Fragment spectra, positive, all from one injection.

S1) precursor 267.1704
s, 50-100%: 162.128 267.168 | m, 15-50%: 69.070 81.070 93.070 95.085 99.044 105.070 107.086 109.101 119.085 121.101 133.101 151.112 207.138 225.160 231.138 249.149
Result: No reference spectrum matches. Formula candidates: C14H23N2O3+, score 0.49. Mass differences fit C2H2O to 225.160. By mass alone: 162.128 C11H16N+, 151.112 C10H15O+, 133.101 C10H13+, 121.101 C9H13+, 119.085 C9H11+, 109.101 C8H13+, 107.086 C8H11+, 105.070 C8H9+, 99.044 C5H7O2+, 95.085 C7H11+, 93.070 C7H9+, 81.070 C6H9+, 69.070 C5H9+. RT 241 s.

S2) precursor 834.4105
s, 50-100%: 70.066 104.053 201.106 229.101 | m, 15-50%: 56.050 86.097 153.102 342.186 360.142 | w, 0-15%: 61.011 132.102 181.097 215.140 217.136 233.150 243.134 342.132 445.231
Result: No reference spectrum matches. No formula scored well. By mass alone: 153.102 C8H13N2O+, 132.102 C6H14NO2+, 86.097 C5H12N+, 70.066 C4H8N+, 56.050 C3H6N+. Often a marker: 86.097 (leucine or isoleucine immonium), 70.066 (proline immonium); isomers are possible. RT 216 s.

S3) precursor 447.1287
s, 50-100%: 137.060 [C8H9O2+] | m, 15-50%: 271.097 [C16H15O4+] | w, 0-15%: 123.044 [C7H7O2+] 147.044 161.060 [C10H9O2+] 223.021 271.025 271.061 [C15H11O5+] 272.101
Result: C22H23O10+; most likely C22H22O10 as [M+H]+. No structure assigned. RT 236 s.
Structure candidates for C22H22O10 [M+H]+, most likely first: COc1ccc2c(c1)OC1c3ccc(OC4OC(C(=O)O)C(O)C(O)C4O)cc3OCC21 (in silico) (0.17) | other (0.83)

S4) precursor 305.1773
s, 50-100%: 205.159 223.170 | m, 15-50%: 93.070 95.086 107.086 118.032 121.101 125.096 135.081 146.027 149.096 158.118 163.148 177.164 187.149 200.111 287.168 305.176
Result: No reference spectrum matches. No formula scored well. Mass differences fit H2O to 287.168. By mass alone: 163.148 C12H19+, 125.096 C8H13O+, 121.101 C9H13+, 107.086 C8H11+, 95.086 C7H11+, 93.070 C7H9+. RT 233 s.

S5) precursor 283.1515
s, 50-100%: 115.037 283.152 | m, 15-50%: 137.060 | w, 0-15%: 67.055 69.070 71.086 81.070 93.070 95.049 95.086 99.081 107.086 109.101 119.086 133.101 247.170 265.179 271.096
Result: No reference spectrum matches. Formula candidates: C13H24NaO5+, score 0.09. By mass alone: 133.101 C10H13+, 119.086 C9H11+, 109.101 C8H13+, 107.086 C8H11+, 99.081 C6H11O+, 95.086 C7H11+, 93.070 C7H9+, 81.070 C6H9+, 71.086 C5H11+, 69.070 C5H9+, 67.055 C5H7+. RT 234 s.

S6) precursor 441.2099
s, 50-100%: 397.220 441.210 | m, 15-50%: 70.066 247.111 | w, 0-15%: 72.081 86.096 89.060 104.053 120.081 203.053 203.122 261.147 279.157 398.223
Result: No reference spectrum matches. No formula scored well. Mass differences fit CO2 to 397.220. By mass alone: 120.081 C8H10N+, 86.096 C5H12N+, 70.066 C4H8N+. Often a marker: 70.066 (proline immonium); isomers are possible. RT 221 s.

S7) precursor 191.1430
s, 50-100%: 105.963 191.143 [precursor] | m, 15-50%: 109.101 [C8H13+ (C5H6O lost)] 121.065 [C8H9O+ (C5H10 lost)] 131.086 [C10H11+ (C3H8O lost)] 133.101 [C10H13+ (C3H6O lost)] 135.080 [C9H11O+ (C4H8 lost)] 149.953 173.133 [C13H17+ (H2O lost)] | w, 0-15%: 93.070 [C7H9+ (C6H10O lost)] 105.070 [C8H9+ (C5H10O lost)] 107.085 [C8H11+ (C5H8O lost)] 109.065 [C7H9O+ (C6H10 lost)] 121.101 [C9H13+ (C4H6O lost)] 145.101 [C11H13+ (C2H6O lost)] 147.117 [C11H15+ (C2H4O lost)] 149.096 [C10H13O+ (C3H6 lost)] 167.963
Result: C13H19O+; most likely C13H18O as [M+H]+. No structure assigned. RT 206 s.
Structure candidates for C13H18O [M+H]+, most likely first: Damascenone, CC=CC(=O)C1=C(C)C=CCC1(C)C (0.42) | 4-[(E)-but-2-enylidene]-3,5,5-trimethylcyclohex-2-en-1-one, CC=CC=C1C(C)=CC(=O)CC1(C)C (0.19) | 1,5,9-trimethylbicyclo[4.3.1]deca-4,8-dien-3-one, CC1=CC(=O)CC2(C)CC1CC=C2C (0.06) | 4,8,8a-trimethyl-1,4a,5,6-tetrahydronaphthalen-2-one, CC1=CC(=O)CC2(C)C(C)=CCCC12 (0.05) | other (0.28)

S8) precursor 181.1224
s, 50-100%: 56.965 181.122 [precursor] | m, 15-50%: 93.070 [C7H9+ (C4H8O2 lost)] 95.086 [C7H11+ (C4H6O2 lost)] 97.991 107.086 [C8H11+ (C3H6O2 lost)] 111.044 [C6H7O2+ (C5H10 lost)] 125.060 [C7H9O2+ (C4H8 lost)] 135.117 [C10H15+ (CH2O2 lost)] 145.101 [C11H13+ (2 H2O lost)] 163.112 [C11H15O+ (H2O lost)] | w, 0-15%: 55.055 [C4H7+] 111.081 [C7H11O+ (C4H6O lost)] 116.002 116.972 135.081 [C9H11O+ (C2H6O lost)] 139.988 153.128 [C10H17O+ (CO lost)]
Result: Ion formula C11H17O2+; adduct and structure open. RT 232 s.

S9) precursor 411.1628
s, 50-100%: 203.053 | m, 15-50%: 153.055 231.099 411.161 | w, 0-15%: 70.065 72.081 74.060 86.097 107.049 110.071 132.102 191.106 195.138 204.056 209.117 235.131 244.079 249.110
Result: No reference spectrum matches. No formula scored well. Mass differences fit C6H10O5 to 249.110, C6H8O6 to 235.131, C6H12O6 to 231.099. By mass alone: 153.055 C8H9O3+, 86.097 C5H12N+, 72.081 C4H10N+. RT 210 s.

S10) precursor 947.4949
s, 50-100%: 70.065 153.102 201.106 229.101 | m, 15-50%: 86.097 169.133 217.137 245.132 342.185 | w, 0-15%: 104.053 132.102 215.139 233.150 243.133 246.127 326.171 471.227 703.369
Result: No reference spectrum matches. No formula scored well. By mass alone: 153.102 C8H13N2O+, 132.102 C6H14NO2+, 86.097 C5H12N+, 70.065 C4H8N+. Often a marker: 86.097 (leucine or isoleucine immonium), 70.065 (proline immonium); isomers are possible. RT 235 s.

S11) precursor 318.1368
s, 50-100%: 122.027 [C3H8NO2S+] 162.022 [C5H8NO3S+] | m, 15-50%: 70.065 [C4H8N+] 95.086 [C7H11+] 99.044 [C5H7O2+] 130.050 [C5H8NO3+] 131.049 [C9H7O+] 164.038 [C5H10NO3S+] 258.116 [C12H20NO3S+ (C2H4O2 lost)] | w, 0-15%: 69.034 [C4H5O+] 84.044 [C4H6NO+] 86.097 [C5H12N+] 109.101 [C8H13+] 118.032 [C4H8NOS+] 133.101 [C10H13+] 137.096 [C9H13O+] 146.027 [C5H8NO2S+] 216.106 [C10H18NO2S+]
Result: Ion formula probably C14H24NO5S+. RT 208 s.

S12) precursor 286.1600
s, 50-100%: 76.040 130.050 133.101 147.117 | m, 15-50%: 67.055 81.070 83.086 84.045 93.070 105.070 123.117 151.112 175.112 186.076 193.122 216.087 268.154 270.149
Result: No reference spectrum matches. No formula scored well. By mass alone: 151.112 C10H15O+, 147.117 C11H15+, 133.101 C10H13+, 123.117 C9H15+, 105.070 C8H9+, 93.070 C7H9+, 84.045 C4H6NO+, 83.086 C6H11+, 81.070 C6H9+, 76.040 C2H6NO2+, 67.055 C5H7+. Often a marker: 84.045 (glutamate or glutamine fragment); isomers are possible. RT 206 s.

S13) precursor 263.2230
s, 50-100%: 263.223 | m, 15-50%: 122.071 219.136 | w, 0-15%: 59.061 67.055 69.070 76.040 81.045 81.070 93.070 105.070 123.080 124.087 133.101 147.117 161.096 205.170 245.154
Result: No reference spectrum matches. No formula scored well. By mass alone: 124.087 C6H10N3+, 122.071 C6H8N3+, 81.045 C4H5N2+, 59.061 C2H7N2+. RT 237 s.

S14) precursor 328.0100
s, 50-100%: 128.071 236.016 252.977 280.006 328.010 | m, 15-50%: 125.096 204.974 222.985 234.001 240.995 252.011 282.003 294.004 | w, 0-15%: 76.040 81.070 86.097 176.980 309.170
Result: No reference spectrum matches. Formula candidates: C10H11NNaO8S+, score 0.24. Mass differences fit CH4S to 280.006, C2H5NO2 to 252.977. By mass alone: 125.096 C8H13O+, 86.097 C5H12N+, 81.070 C6H9+, 76.040 C2H6NO2+. RT 203 s.

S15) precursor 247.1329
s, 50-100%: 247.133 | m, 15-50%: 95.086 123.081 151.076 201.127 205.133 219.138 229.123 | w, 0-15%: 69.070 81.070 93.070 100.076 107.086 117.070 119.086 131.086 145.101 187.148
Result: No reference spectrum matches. No formula scored well. Mass differences fit H2O to 229.123, CO to 219.138, CH2O2 to 201.127. By mass alone: 145.101 C11H13+, 131.086 C10H11+, 123.081 C8H11O+, 119.086 C9H11+, 117.070 C9H9+, 107.086 C8H11+, 100.076 C5H10NO+, 95.086 C7H11+, 93.070 C7H9+, 81.070 C6H9+, 69.070 C5H9+. RT 203 s.

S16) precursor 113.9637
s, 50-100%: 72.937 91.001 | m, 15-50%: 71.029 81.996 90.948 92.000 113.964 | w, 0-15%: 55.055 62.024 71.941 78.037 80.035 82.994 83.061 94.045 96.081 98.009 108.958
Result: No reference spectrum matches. No formula scored well. RT 230 s.

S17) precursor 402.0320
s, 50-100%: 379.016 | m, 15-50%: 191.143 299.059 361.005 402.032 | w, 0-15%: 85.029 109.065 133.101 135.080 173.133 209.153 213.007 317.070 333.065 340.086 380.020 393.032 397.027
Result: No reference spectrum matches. No formula scored well. By mass alone: 173.133 C13H17+, 133.101 C10H13+, 109.065 C7H9O+. RT 205 s.

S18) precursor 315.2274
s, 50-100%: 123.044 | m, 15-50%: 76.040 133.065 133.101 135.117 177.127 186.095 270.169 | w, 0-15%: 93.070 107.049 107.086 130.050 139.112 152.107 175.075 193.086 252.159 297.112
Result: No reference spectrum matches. No formula scored well. Mass differences fit C2H7N to 270.169. By mass alone: 152.107 C9H14NO+, 135.117 C10H15+, 130.050 C5H8NO3+, 107.086 C8H11+, 107.049 C7H7O+, 93.070 C7H9+, 76.040 C2H6NO2+. RT 199 s.

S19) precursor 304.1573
s, 50-100%: 123.044 [C7H7O2+] 130.050 [C5H8NO3+] 144.065 [C6H10NO3+] 162.022 [C5H8NO3S+] | m, 15-50%: 67.055 [C5H7+] 81.070 [C6H9+] 84.045 [C4H6NO+] 95.086 [C7H11+] 98.060 [C5H8NO+] 122.027 [C3H8NO2S+] 147.044 [C9H7O2+] 164.038 [C5H10NO3S+] 169.032 195.047 | w, 0-15%: 93.070 [C7H9+] 109.101 [C8H13+] 123.117 [C9H15+] 180.102 [C10H14NO2+]
Result: Ion formula probably C14H26NO4S+. RT 206 s.

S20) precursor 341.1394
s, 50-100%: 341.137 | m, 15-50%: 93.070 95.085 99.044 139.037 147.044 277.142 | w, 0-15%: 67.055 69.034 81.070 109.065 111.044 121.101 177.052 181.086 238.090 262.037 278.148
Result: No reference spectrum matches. No formula scored well. By mass alone: 121.101 C9H13+, 111.044 C6H7O2+, 109.065 C7H9O+, 99.044 C5H7O2+, 95.085 C7H11+, 93.070 C7H9+, 81.070 C6H9+, 69.034 C4H5O+, 67.055 C5H7+. RT 240 s.

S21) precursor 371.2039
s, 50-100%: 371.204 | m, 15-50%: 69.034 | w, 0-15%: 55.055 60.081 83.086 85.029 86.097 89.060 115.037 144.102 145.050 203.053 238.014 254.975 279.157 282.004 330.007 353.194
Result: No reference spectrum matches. No formula scored well. Mass differences fit H2O to 353.194. By mass alone: 144.102 C7H14NO2+, 89.060 C4H9O2+, 86.097 C5H12N+, 85.029 C4H5O2+, 83.086 C6H11+, 69.034 C4H5O+, 60.081 C3H10N+, 55.055 C4H7+. Often a marker: 86.097 (leucine or isoleucine immonium), 85.029 (the acylcarnitine marker); isomers are possible. RT 202 s.

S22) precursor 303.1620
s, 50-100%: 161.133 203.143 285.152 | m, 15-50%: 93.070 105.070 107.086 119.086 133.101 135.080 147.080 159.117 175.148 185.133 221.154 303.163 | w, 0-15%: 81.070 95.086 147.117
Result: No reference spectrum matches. Formula candidates: C15H27O4S+, score 0.85. Top candidate: [M+H]+ of C15H26O4S. Assuming C15H27O4S+: fragments: 285.152 C15H25O3S+, 221.154 C14H21O2+, 203.143 C14H19O+, 185.133 C14H17+, 175.148 C13H19+, 161.133 C12H17+, 159.117 C12H15+, 147.117 C11H15+, 147.080 C10H11O+, 135.080 C9H11O+, 133.101 C10H13+, 119.086 C9H11+, 107.086 C8H11+, 105.070 C8H9+, 95.086 C7H11+, 93.070 C7H9+, 81.070 C6H9+. Mass differences fit H2O to 285.152. RT 213 s.

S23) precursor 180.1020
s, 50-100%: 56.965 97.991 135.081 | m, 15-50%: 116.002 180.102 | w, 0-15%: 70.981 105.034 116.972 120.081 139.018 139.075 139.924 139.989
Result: Ion formula C10H14NO2+; adduct and structure open. Much of the strong signal is not assigned to this ion. RT 236 s.

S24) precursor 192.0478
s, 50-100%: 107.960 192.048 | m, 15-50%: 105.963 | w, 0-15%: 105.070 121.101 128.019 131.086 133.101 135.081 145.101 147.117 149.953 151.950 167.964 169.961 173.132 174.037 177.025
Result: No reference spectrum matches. No formula scored well. By mass alone: 105.070 C8H9+. RT 216 s.

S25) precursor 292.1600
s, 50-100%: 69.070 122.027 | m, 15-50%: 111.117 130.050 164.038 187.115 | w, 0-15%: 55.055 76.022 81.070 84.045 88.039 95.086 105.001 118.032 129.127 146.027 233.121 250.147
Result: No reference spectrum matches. No formula scored well. By mass alone: 88.039 C3H6NO2+, 84.045 C4H6NO+, 69.070 C5H9+, 55.055 C4H7+. RT 232 s.

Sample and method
Species: Mus musculus
Mass spectrometer: Q Exactive
Sample: treatment: sleep deprivation; strain: C57BL/6N; extract: methanol-water (4:1); method: C18 reverse phase, positive mode, Q Exactive; material: serum
Title: ONR Primary - plasma
MassIVE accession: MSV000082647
